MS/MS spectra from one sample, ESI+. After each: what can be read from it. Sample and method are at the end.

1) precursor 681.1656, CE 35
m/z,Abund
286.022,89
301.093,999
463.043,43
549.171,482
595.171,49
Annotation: Ion formula probably C30H33O18+. A better scan would help confirm this. (p = 0.77). tR 49.8 min.
Peaks: 301.093: C13H17O8+

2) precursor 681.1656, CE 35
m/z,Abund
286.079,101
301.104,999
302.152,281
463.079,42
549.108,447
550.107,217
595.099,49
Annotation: Ion formula probably C30H33O18+. A better scan would help confirm this. tR 49.8 min.

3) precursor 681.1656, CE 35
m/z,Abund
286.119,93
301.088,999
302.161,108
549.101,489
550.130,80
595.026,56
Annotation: Ion formula probably C30H33O18+. A better scan would help confirm this. tR 49.9 min.

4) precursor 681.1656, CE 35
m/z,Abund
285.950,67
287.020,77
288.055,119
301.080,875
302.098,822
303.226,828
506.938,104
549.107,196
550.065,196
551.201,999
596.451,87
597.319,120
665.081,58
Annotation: Ion formula probably C30H33O18+. A better scan would help confirm this. Some main peaks are unassigned, so the spectrum may be mixed. tR 49.9 min.

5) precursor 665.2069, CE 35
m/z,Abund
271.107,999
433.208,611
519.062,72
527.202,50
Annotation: Ranked ion formulas (unconfirmed): C42H31F2N2O2S+, score 0.28. tR 49.9 min.

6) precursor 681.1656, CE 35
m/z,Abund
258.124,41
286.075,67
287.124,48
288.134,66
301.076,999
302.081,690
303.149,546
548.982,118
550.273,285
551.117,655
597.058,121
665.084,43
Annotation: Ion formula probably C30H33O18+. tR 49.9 min.

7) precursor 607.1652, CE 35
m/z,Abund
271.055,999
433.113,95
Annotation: Ion formula probably C28H31O15+. (p = 0.85). tR 49.9 min.
Candidates for C28H30O15 [M+H]+, with the chance of each: CC(=O)OC1C(Oc2cc(O)c3c(=O)cc(-c4ccc(O)cc4)oc3c2)OC(COC2OCC(O)(CO)C2O)C(O)C1O, p=18% | 6''-Acetylapiin, CC(=O)OCC1OC(Oc2cc(O)c3c(=O)cc(-c4ccc(O)cc4)oc3c2)C(OC2OCC(O)(CO)C2O)C(O)C1O, p=10% | something else, p=72%
Peaks: 433.113: C21H21O10+ (loss of C7H10O5)

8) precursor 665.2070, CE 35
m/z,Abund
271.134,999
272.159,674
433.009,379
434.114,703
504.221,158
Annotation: Ranked ion formulas (unconfirmed): C26H42N4O10PS2+, score 0.21. tR 50.0 min.

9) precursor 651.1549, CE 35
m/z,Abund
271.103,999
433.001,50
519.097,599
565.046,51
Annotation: Ranked ion formulas (unconfirmed): C23H32N4O16P+, score 0.14. tR 50.0 min.

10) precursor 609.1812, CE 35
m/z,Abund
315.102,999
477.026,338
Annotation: Ion formula probably C28H33O15+. (p = 0.89). tR 50.3 min.
Candidates for C28H32O15 [M+H]+, with the chance of each: Diosmin, COc1ccc(-c2cc(=O)c3c(O)cc(OC4OC(COC5OC(C)C(O)C(O)C5O)C(O)C(O)C4O)cc3o2)cc1O, p=26% | something else, p=74%
Peaks: 315.102: C21H15O3+

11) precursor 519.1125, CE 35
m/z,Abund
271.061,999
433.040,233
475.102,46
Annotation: Ion formula probably C24H23O13+. (p = 0.64). tR 50.3 min.
Peaks: 271.061: C15H11O5+ | 433.040: C19H13O12+ (loss of C5H10O)

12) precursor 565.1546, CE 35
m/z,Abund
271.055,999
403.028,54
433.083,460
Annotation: Ion formula probably C26H29O14+. (p = 0.82). tR 50.3 min.
Candidates, with the chance of each: Apiin, O=c1cc(-c2ccc(O)cc2)oc2cc(OC3OC(CO)C(O)C(O)C3OC3OCC(O)(CO)C3O)cc(O)c12 as [M+H]+, p=45% | Pelargonidin 3-lathyroside, OCC1OC(Oc2cc3c(O)cc(O)cc3[o+]c2-c2ccc(O)cc2)C(OC2OCC(O)C(O)C2O)C(O)C1O as [M]+, p=4% | something else, p=51%
Peaks: 403.028: C18H11O11+ (loss of C8H18O3)

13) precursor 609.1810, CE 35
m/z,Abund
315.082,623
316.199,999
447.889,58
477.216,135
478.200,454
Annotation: Ion formula probably C28H33O15+. A better scan would help confirm this. Some main peaks are unassigned, so the spectrum may be mixed. tR 50.3 min.

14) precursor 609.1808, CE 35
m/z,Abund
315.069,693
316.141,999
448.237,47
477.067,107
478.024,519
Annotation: Ion formula probably C28H33O15+. A better scan would help confirm this. Some main peaks are unassigned, so the spectrum may be mixed. tR 50.4 min.

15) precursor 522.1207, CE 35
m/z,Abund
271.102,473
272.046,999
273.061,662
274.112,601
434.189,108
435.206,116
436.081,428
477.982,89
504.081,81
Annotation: Ranked ion formulas (unconfirmed): C19H28N3O10S2+, score 0.47. tR 50.6 min.

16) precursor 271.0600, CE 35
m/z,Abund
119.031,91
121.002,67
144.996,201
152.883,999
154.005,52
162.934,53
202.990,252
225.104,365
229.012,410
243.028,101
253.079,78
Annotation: Ion formula probably C15H11O5+. tR 50.6 min.

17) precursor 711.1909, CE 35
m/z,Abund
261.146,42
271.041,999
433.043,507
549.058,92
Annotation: Ranked ion formulas (unconfirmed): C34H32N4NaO12+, score 0.13. tR 50.9 min.

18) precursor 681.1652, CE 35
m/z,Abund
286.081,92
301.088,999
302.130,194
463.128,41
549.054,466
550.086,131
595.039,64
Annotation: Ranked ion formulas (unconfirmed): C24H34N4O17P+, score 0.13. tR 50.9 min.

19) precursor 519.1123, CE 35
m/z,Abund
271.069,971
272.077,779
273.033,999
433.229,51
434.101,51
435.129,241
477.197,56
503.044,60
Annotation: Ranked ion formulas (unconfirmed): C18H24N4O12P+, score 0.09. tR 51.0 min.

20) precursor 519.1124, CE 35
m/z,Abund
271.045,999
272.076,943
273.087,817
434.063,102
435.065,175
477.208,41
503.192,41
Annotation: Ranked ion formulas (unconfirmed): C18H24N4O12P+, score 0.14. tR 51.0 min.

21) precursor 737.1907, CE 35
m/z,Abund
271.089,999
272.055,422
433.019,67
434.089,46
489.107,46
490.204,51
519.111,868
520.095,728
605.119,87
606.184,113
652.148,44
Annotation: Ranked ion formulas (unconfirmed): C44H30N2NaO8+, score 0.09. tR 51.1 min.

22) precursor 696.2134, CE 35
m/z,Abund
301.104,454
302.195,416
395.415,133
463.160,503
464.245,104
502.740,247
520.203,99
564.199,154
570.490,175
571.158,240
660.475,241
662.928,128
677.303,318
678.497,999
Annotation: Ion formula probably C31H38NO17+. Some main peaks are unassigned, so the spectrum may be mixed. tR 51.2 min.

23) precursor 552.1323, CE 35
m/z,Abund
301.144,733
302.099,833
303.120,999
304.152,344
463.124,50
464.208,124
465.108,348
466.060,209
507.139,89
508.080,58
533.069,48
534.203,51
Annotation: Ranked ion formulas (unconfirmed): C17H31NO17P+, score 0.58; C22H27NNaO14+, score 0.39. Top candidate: [M+H]+ of C17H30NO17P. If C17H31NO17P+: fragments: 466.060 C12H21NO16P+, 304.152 C10H27NO7P+, 303.120 C10H24O8P+, 302.099 C9H21NO8P+. The spectrum may be mixed. tR 51.5 min.

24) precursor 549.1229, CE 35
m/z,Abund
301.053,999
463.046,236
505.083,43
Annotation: Ion formula probably C25H25O14+. A better scan would help confirm this. tR 51.5 min.

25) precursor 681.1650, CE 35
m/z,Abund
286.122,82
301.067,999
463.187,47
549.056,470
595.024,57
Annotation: Ranked ion formulas (unconfirmed): C41H27F2N2O4S+, score 0.29. tR 51.5 min.

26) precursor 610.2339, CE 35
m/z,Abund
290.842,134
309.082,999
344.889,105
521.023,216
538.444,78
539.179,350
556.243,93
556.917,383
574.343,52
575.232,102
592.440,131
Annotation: Ion formula probably C25H40NO16+. (p = 0.81). tR 51.5 min.
Peaks: 309.082: C11H17O10+ | 539.179: C25H31O13+ (loss of H9NO3)

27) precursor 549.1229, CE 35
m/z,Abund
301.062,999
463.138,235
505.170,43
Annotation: Ion formula probably C25H25O14+. A better scan would help confirm this. Some main peaks are unassigned, so the spectrum may be mixed. tR 51.5 min.

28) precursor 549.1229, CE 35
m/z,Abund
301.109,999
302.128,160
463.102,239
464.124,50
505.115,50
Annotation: Ion formula probably C25H25O14+. A better scan would help confirm this. tR 51.5 min.

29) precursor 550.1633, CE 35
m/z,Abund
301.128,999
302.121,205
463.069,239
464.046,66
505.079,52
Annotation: No confident match or formula. The spectrum may be mixed. tR 51.5 min.

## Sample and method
Listed for the study as a whole: Petroselinum crispum, blank sample
Mass spectrometer: LTQ-FT (Thermo Fisher Scientific)
Run details: organism: Petroselinum crispum; cultivar: Paramount; treatment: greenhouse grown; tissue: shoot
Title: LC-MS analysis of parsley
